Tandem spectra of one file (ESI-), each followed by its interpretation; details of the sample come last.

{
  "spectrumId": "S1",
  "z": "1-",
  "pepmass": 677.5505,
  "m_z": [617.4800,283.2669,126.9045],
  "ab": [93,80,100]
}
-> Likely inorganic or metal-containing ion. A better scan would help confirm this. It comes off at 9.9 min.

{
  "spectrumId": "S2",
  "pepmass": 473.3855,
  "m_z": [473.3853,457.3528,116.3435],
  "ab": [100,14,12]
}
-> Ion formula probably C27H53O6-. This ion alone may not settle the call. It comes off at 10.0 min.

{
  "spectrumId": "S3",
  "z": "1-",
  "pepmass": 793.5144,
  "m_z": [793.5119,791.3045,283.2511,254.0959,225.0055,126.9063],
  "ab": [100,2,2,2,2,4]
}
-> Ion formula probably C41H77O12S-. A better scan would help confirm this. It comes off at 10.0 min.

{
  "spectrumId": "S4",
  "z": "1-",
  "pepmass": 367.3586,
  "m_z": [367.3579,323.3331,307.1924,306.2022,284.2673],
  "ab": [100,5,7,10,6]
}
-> C24H47O2-; most likely C24H48O2 as [M-H]-. No structure assigned. It comes off at 10.0 min.

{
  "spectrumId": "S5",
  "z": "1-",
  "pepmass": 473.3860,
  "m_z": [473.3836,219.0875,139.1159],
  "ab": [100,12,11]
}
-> Ion formula probably C27H53O6-. This ion alone may not settle the call. It comes off at 10.0 min.

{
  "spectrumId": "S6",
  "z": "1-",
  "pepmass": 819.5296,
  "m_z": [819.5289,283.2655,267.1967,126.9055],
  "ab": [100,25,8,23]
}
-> C43H79O12S-; most likely C43H80O12S as [M-H]-. No structure assigned. A better scan would help confirm this. It comes off at 10.0 min.
Structure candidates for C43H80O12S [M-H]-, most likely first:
CCCCCCC=CCC=CCCCCCCCCOCC(COC1OC(CO)C(O)C(OS(=O)(=O)O)C1O)OC(=O)CCCCCCCCCCCCCC, p=0.20
CCCC=CCC=CCCCCCCCCOCC(COC1OC(CO)C(O)C(OS(=O)(=O)O)C1O)OC(=O)CCCCCCCCCCCCCCCCC, p=0.06
CCCCCC=CCC=CCCCCCCCCCCCCOCC(COC1OC(CO)C(O)C(OS(=O)(=O)O)C1O)OC(=O)CCCCCCCCCCC, p=0.03
CCCCCC=CCC=CCCCCCCCCCCOCC(COC1OC(CO)C(O)C(OS(=O)(=O)O)C1O)OC(=O)CCCCCCCCCCCCC, p=0.03
something else, p=0.68

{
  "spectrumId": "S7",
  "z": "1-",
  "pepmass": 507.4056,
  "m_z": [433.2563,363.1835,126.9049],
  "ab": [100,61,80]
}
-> Ion formula probably C31H55O5-. A better scan would help confirm this. Some main peaks are unassigned, so the spectrum may be mixed. It comes off at 10.1 min.

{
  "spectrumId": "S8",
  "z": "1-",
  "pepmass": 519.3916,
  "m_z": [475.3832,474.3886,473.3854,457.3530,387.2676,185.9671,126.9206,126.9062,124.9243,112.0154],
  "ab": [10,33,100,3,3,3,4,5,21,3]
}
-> Ion formula C28H55O8-; adduct and structure open. A better scan would help confirm this. It comes off at 10.2 min.

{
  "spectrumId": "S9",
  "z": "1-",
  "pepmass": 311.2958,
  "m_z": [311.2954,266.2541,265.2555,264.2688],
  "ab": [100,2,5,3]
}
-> Ion formula C20H39O2-; adduct and structure open. A better scan would help confirm this. It comes off at 10.2 min.

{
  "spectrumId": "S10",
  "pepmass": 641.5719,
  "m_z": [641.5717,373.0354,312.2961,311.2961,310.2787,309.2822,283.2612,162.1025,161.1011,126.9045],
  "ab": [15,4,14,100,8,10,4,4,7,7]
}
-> Ion formula C39H77O6-; adduct and structure open. A better scan would help confirm this. It comes off at 10.3 min.

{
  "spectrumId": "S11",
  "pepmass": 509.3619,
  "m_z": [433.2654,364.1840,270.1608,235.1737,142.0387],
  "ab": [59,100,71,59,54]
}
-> Ion formula probably C27H54ClO6-. This ion alone may not settle the call. Some main peaks are unassigned, so the spectrum may be mixed. It comes off at 10.3 min.

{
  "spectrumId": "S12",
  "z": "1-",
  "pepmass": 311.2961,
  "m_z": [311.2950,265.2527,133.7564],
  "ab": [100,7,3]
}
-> C20H39O2-; most likely C20H40O2 as [M-H]-. No structure assigned. A better scan would help confirm this. It comes off at 10.3 min.
Structure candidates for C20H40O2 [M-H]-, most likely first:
phytanate, CC(C)CCCC(C)CCCC(C)CCCC(C)CC(=O)O, p=0.31
Butyl palmitate, CCCCCCCCCCCCCCCC(=O)OCCCC, p=0.06
Isobutyl palmitate, CCCCCCCCCCCCCCCC(=O)OCC(C)C, p=0.03
something else, p=0.60

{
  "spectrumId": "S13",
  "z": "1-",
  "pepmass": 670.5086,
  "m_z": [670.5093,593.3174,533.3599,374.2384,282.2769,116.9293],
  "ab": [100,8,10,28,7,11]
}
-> Ion formula probably C38H72NO6S-. A better scan would help confirm this. It comes off at 10.3 min.

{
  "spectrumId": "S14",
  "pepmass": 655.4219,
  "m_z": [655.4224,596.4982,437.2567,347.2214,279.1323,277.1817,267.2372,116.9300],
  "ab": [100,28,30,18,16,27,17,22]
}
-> Ion formula probably C39H59O8-. It comes off at 10.3 min.

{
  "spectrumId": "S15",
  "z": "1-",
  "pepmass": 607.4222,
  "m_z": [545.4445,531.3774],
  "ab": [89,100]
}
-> Ion formula probably C35H59O8-. A better scan would help confirm this. Some main peaks are unassigned, so the spectrum may be mixed. It comes off at 10.4 min.

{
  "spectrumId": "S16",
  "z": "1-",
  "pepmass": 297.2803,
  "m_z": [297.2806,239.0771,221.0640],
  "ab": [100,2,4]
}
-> C19H37O2-; most likely C19H38O2 as [M-H]-. No structure assigned. It comes off at 10.4 min.

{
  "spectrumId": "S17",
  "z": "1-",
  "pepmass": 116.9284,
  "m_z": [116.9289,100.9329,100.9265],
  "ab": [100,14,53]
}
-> Likely inorganic or metal-containing ion. A better scan would help confirm this. It comes off at 10.4 min.

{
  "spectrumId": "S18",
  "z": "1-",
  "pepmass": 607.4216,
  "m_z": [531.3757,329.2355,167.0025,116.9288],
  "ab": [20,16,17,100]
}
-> Ion formula probably C35H59O8-. A better scan would help confirm this. Some main peaks are unassigned, so the spectrum may be mixed. It comes off at 10.4 min.

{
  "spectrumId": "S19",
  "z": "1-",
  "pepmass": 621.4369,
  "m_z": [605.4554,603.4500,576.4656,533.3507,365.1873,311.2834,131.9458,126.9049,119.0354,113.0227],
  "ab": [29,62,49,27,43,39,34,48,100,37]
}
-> Main product ions: 533.3507 C31H49O7-, 119.0354 C4H7O4-. Ion formula probably C36H61O8-. Some main peaks are unassigned, so the spectrum may be mixed. It comes off at 10.4 min.

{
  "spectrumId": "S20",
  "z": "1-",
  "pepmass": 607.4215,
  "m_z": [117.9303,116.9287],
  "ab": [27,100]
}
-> Ion formula probably C35H59O8-. A better scan would help confirm this. Some main peaks are unassigned, so the spectrum may be mixed. It comes off at 10.4 min.

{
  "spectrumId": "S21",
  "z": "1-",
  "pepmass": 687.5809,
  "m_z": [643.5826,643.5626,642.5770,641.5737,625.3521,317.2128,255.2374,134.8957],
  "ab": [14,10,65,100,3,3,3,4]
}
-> Likely inorganic or metal-containing ion. It comes off at 10.5 min.

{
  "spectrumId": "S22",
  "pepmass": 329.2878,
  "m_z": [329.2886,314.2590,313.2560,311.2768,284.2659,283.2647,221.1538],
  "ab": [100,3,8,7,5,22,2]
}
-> Ion formula probably C20H41OS-. A better scan would help confirm this. It comes off at 10.5 min.

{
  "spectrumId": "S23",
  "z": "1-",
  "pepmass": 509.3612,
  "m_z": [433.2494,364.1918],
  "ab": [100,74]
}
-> Ion formula probably C27H54ClO6-. This ion alone may not settle the call. Some main peaks are unassigned, so the spectrum may be mixed. It comes off at 10.6 min.

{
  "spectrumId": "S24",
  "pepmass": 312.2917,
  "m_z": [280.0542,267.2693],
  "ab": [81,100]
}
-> Ion formula C19H38NO2-; adduct and structure open. A better scan would help confirm this. It comes off at 10.6 min.

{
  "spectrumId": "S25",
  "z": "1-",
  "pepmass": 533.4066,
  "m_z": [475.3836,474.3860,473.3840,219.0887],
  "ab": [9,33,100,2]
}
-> Ion formula probably C29H57O8-. This ion alone may not settle the call. It comes off at 10.6 min.

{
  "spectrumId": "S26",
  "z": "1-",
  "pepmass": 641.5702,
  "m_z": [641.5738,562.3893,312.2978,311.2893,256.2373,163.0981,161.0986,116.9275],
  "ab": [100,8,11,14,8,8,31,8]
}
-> Ion formula probably C39H77O6-. A better scan would help confirm this. It comes off at 10.7 min.

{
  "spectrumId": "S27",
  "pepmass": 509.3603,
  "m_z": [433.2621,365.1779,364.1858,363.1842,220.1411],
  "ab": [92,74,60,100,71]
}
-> Ion formula probably C27H54ClO6-. This ion alone may not settle the call. Some main peaks are unassigned, so the spectrum may be mixed. It comes off at 10.7 min.

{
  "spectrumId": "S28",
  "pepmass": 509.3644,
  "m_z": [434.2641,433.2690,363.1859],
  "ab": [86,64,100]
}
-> Ion formula probably C33H49O4-. A better scan would help confirm this. Some main peaks are unassigned, so the spectrum may be mixed. It comes off at 10.7 min.

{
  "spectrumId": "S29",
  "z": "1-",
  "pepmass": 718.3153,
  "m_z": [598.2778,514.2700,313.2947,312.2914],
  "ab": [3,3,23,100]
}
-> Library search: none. Formula candidates: C40H46F2N3O5S- 0.19; C43H45FN3O4S- 0.12. It comes off at 10.7 min.

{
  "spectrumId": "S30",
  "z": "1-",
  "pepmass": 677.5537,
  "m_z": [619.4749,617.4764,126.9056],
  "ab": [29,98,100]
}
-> Likely inorganic or metal-containing ion. A better scan would help confirm this. It comes off at 10.8 min.

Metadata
Organism or sample type: Asparagopsis taxiformis
Mass spectrometer: Bruker timsTOF
Study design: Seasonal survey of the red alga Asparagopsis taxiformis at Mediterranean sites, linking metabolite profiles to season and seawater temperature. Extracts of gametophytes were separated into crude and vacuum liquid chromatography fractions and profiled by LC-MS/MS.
Time: Spring
Material: gametophyte thalli
Sampling year: 2022
Sample: chromatography: Reversed phase; Phenomenex Kinetex C18 (50 x 2.1mm,1.7um); temp: 18
Dataset: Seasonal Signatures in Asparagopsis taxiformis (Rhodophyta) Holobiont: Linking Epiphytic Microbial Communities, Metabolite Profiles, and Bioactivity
